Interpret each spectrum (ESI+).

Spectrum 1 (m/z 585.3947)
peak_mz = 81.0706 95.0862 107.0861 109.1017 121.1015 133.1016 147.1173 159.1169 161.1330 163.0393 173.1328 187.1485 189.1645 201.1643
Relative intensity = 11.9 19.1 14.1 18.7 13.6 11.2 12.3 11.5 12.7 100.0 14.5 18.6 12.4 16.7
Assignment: Fragments with one fitting formula: 173.1328 C13H17+, 161.1330 C12H17+, 159.1169 C12H15+, 109.1017 C8H13+, 107.0861 C8H11+, 95.0862 C7H11+, 81.0706 C6H9+. Retention 7.8 min.

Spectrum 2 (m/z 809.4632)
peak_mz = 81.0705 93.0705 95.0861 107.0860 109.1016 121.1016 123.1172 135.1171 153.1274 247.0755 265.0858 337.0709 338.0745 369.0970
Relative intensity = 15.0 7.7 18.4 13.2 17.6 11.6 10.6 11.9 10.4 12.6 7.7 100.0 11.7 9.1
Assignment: Fragments with one fitting formula: 153.1274 C10H17O+, 109.1016 C8H13+, 107.0860 C8H11+, 95.0861 C7H11+, 93.0705 C7H9+, 81.0705 C6H9+. Retention 7.7 min.

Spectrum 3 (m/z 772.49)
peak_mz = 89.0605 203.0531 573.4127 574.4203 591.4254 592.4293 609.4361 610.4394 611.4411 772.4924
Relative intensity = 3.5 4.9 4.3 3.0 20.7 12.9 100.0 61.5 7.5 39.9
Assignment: Unknown. Retention 7.9 min.

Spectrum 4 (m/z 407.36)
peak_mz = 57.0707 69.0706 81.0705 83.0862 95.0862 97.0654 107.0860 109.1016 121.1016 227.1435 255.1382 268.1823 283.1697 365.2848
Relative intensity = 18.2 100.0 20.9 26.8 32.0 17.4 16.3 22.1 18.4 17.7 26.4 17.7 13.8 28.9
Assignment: Fragments with one fitting formula: 109.1016 C8H13+, 107.0860 C8H11+, 97.0654 C6H9O+, 95.0862 C7H11+, 83.0862 C6H11+, 81.0705 C6H9+. Retention 7.8 min.

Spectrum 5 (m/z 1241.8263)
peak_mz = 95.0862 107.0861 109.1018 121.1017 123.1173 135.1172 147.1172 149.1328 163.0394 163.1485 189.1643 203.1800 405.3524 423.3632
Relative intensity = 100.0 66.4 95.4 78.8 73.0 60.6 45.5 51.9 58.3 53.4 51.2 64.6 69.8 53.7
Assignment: Fragments with one fitting formula: 163.1485 C12H19+, 109.1018 C8H13+, 107.0861 C8H11+, 95.0862 C7H11+. Retention 7.8 min.

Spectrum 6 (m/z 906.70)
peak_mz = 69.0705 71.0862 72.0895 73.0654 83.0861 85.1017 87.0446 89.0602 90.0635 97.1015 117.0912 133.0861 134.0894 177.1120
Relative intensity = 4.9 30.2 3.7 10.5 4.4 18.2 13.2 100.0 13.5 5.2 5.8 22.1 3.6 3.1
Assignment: Ion C46H98NO15+, likely [M+NH4]+ of C46H94O15; structure open. Class: Organooxygen compounds. The selected precursor is its M+2 isotope peak. (p = 0.83). Retention 8.6 min.

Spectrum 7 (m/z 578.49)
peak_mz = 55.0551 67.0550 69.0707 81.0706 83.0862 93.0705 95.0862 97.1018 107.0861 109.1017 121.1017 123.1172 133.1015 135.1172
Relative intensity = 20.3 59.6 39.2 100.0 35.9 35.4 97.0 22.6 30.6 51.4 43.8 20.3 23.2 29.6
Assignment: Fragments with one fitting formula: 109.1017 C8H13+, 107.0861 C8H11+, 97.1018 C7H13+, 95.0862 C7H11+, 93.0705 C7H9+, 83.0862 C6H11+, 81.0706 C6H9+. Retention 7.7 min.

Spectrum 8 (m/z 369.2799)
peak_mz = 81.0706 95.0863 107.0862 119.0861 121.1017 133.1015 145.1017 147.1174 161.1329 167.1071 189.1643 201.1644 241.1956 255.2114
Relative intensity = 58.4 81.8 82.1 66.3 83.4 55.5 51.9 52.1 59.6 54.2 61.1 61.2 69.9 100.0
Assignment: Fragments with one fitting formula: 167.1071 C10H15O2+, 161.1329 C12H17+, 145.1017 C11H13+, 119.0861 C9H11+, 107.0862 C8H11+, 95.0863 C7H11+. Retention 7.5 min.

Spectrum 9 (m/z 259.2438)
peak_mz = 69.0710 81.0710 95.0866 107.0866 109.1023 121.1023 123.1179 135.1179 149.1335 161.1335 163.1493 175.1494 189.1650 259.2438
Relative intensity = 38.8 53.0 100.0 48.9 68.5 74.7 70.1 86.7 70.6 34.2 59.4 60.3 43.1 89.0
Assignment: Unassigned. Retention 8.0 min.

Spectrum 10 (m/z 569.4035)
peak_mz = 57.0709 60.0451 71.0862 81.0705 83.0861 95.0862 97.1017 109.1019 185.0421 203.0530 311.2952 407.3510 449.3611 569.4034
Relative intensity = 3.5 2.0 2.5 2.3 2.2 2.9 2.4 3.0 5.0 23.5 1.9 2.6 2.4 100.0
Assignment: Fragments with one fitting formula: 109.1019 C8H13+, 97.1017 C7H13+, 95.0862 C7H11+, 83.0861 C6H11+, 81.0705 C6H9+, 71.0862 C5H11+. Retention 7.8 min.

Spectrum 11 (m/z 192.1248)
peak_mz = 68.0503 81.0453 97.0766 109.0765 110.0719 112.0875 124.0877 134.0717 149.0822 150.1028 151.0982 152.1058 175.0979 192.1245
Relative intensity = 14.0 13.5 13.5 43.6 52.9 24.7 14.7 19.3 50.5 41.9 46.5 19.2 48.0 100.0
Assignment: Fragments with one fitting formula: 151.0982 C7H11N4+, 150.1028 C8H12N3+, 149.0822 C7H9N4+, 134.0717 C7H8N3+, 112.0875 C5H10N3+, 110.0719 C5H8N3+, 109.0765 C6H9N2+, 97.0766 C5H9N2+, 81.0453 C4H5N2+. Retention 9.0 min.

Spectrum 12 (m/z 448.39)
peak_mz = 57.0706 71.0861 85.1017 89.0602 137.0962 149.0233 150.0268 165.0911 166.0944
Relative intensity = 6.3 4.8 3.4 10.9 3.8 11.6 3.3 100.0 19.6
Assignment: Fragments with one fitting formula: 89.0602 C4H9O2+. Retention 9.0 min.

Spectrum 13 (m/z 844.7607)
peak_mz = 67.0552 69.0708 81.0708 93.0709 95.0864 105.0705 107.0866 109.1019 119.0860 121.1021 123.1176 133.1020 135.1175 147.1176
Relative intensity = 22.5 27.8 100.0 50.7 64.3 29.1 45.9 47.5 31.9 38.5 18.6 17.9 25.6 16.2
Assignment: Fragments with one fitting formula: 119.0860 C9H11+, 109.1019 C8H13+, 105.0705 C8H9+. Retention 8.5 min.

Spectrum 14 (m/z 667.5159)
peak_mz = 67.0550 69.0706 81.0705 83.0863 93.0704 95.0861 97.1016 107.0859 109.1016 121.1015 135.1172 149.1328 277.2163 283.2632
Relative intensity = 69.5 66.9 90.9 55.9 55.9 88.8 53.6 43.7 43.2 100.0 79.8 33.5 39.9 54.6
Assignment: Fragments with one fitting formula: 109.1016 C8H13+, 107.0859 C8H11+, 97.1016 C7H13+, 95.0861 C7H11+, 93.0704 C7H9+, 83.0863 C6H11+, 81.0705 C6H9+, 69.0706 C5H9+. Retention 7.9 min.

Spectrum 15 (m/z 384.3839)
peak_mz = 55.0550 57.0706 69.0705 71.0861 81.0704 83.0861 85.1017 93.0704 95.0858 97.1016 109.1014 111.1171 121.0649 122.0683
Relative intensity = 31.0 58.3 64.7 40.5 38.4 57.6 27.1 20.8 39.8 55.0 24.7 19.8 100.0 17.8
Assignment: Fragments with one fitting formula: 121.0649 C8H9O+, 111.1171 C8H15+, 109.1014 C8H13+, 97.1016 C7H13+, 95.0858 C7H11+, 93.0704 C7H9+, 85.1017 C6H13+, 83.0861 C6H11+, 81.0704 C6H9+, 71.0861 C5H11+, 69.0705 C5H9+. Retention 9.0 min.

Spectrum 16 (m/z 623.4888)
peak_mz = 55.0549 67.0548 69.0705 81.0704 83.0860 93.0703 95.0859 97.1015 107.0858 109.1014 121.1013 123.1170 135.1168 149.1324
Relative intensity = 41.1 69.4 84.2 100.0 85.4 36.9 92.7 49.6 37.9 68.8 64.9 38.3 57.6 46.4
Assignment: Fragments with one fitting formula: 109.1014 C8H13+, 107.0858 C8H11+, 97.1015 C7H13+, 95.0859 C7H11+, 93.0703 C7H9+, 83.0860 C6H11+, 81.0704 C6H9+, 69.0705 C5H9+, 67.0548 C5H7+. Retention 8.3 min.

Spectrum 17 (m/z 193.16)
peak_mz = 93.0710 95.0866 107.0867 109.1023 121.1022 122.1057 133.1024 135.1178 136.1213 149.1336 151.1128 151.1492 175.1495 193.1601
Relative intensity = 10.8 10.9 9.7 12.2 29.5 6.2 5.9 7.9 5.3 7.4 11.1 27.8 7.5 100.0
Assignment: Unknown. Retention 8.0 min.

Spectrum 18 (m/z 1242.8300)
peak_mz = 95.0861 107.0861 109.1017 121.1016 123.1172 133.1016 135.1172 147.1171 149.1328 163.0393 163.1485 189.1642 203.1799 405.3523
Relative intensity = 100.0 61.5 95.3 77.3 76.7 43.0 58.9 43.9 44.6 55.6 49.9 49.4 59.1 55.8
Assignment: Fragments with one fitting formula: 163.1485 C12H19+, 109.1017 C8H13+, 107.0861 C8H11+, 95.0861 C7H11+. Retention 7.8 min.

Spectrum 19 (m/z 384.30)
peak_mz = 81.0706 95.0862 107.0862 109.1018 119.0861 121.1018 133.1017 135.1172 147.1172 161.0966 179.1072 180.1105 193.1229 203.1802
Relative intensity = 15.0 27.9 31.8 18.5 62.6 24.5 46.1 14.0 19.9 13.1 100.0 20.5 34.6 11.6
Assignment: Fragments with one fitting formula: 119.0861 C9H11+, 109.1018 C8H13+, 107.0862 C8H11+, 95.0862 C7H11+, 81.0706 C6H9+. Retention 7.6 min.

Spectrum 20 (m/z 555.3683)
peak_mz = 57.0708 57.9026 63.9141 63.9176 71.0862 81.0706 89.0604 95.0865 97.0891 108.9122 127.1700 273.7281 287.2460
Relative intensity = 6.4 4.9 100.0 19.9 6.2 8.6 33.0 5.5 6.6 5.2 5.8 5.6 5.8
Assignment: Fragments with one fitting formula: 89.0604 C4H9O2+, 71.0862 C5H11+. Retention 8.3 min.

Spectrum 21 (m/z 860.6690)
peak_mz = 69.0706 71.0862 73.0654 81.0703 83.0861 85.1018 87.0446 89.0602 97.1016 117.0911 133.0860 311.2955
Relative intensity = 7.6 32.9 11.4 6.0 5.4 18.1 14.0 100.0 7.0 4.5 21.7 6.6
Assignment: Fragments with one fitting formula: 97.1016 C7H13+, 89.0602 C4H9O2+, 87.0446 C4H7O2+, 85.1018 C6H13+, 83.0861 C6H11+, 81.0703 C6H9+, 73.0654 C4H9O+, 71.0862 C5H11+. Retention 9.0 min.

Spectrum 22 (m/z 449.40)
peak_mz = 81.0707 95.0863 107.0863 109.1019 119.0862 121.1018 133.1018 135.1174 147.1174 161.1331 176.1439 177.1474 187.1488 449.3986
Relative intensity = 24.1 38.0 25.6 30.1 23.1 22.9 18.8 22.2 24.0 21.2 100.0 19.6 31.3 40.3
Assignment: Fragments with one fitting formula: 161.1331 C12H17+, 119.0862 C9H11+, 109.1019 C8H13+, 107.0863 C8H11+, 95.0863 C7H11+. Retention 7.9 min.

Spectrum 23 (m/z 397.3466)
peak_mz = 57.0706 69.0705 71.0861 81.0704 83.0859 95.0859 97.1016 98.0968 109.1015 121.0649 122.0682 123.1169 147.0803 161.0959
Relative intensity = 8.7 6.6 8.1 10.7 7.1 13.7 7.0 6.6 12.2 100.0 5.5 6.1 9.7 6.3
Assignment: Fragments with one fitting formula: 147.0803 C10H11O+, 121.0649 C8H9O+, 109.1015 C8H13+, 98.0968 C6H12N+, 97.1016 C7H13+, 95.0859 C7H11+, 83.0859 C6H11+, 81.0704 C6H9+, 71.0861 C5H11+, 69.0705 C5H9+. Retention 9.2 min.

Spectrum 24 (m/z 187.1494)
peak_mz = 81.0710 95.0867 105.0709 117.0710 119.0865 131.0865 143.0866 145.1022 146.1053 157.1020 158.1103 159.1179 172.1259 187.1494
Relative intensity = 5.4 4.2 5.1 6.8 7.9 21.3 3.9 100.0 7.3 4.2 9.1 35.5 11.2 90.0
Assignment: Unknown. Retention 8.0 min.

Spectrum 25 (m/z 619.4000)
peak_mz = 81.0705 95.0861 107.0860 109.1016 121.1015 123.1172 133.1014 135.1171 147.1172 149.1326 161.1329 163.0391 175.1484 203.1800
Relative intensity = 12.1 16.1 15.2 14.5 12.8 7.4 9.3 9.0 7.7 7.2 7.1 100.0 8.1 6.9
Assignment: Fragments with one fitting formula: 161.1329 C12H17+, 109.1016 C8H13+, 107.0860 C8H11+, 95.0861 C7H11+, 81.0705 C6H9+. Retention 7.8 min.

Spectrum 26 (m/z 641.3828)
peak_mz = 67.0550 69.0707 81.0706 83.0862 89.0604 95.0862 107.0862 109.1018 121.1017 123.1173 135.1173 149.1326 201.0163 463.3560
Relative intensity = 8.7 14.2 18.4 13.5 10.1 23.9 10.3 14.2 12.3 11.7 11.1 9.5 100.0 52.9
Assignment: Fragments with one fitting formula: 109.1018 C8H13+, 107.0862 C8H11+, 95.0862 C7H11+, 89.0604 C4H9O2+, 83.0862 C6H11+, 81.0706 C6H9+. Retention 7.7 min.

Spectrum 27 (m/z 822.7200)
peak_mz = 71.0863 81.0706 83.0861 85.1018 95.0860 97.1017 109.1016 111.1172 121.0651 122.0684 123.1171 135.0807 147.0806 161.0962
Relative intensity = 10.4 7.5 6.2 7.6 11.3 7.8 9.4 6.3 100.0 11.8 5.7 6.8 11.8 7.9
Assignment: Fragments with one fitting formula: 135.0807 C9H11O+, 121.0651 C8H9O+, 111.1172 C8H15+, 109.1016 C8H13+, 97.1017 C7H13+, 95.0860 C7H11+, 85.1018 C6H13+, 83.0861 C6H11+, 81.0706 C6H9+, 71.0863 C5H11+. Retention 9.4 min.

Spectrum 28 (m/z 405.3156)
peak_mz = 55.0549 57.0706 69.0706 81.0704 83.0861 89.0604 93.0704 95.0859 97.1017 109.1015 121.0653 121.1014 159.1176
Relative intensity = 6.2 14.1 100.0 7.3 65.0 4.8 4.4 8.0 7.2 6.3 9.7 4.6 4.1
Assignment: Fragments with one fitting formula: 121.0653 C8H9O+, 109.1015 C8H13+, 97.1017 C7H13+, 95.0859 C7H11+, 83.0861 C6H11+, 81.0704 C6H9+, 69.0706 C5H9+. Retention 9.0 min.

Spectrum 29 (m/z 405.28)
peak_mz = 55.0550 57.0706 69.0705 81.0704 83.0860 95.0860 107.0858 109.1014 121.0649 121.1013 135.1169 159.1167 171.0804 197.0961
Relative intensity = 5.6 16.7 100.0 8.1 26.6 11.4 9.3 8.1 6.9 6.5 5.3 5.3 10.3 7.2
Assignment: Fragments with one fitting formula: 159.1167 C12H15+, 121.0649 C8H9O+, 109.1014 C8H13+, 107.0858 C8H11+, 95.0860 C7H11+, 83.0860 C6H11+, 81.0704 C6H9+, 69.0705 C5H9+. Retention 7.6 min.

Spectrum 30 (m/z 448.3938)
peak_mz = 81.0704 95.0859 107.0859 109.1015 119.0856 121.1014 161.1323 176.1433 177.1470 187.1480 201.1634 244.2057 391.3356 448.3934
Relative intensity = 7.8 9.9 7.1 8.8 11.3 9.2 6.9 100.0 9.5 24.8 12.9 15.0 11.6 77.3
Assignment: Fragments with one fitting formula: 119.0856 C9H11+, 109.1015 C8H13+, 107.0859 C8H11+, 95.0859 C7H11+, 81.0704 C6H9+. Retention 8.3 min.

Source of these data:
Organism: Euphorbiaceae
MS platform: Q-Exactive Plus
Preparation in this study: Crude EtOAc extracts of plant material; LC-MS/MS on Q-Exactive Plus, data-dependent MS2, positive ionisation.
Extract: ethyl acetate
Setting: New Caledonia
Method: Q-Exactive Plus, ddMS2, positive mode
Material: plant crude extract
Data set: New Caledonian Euphorbiaceae part2
Repository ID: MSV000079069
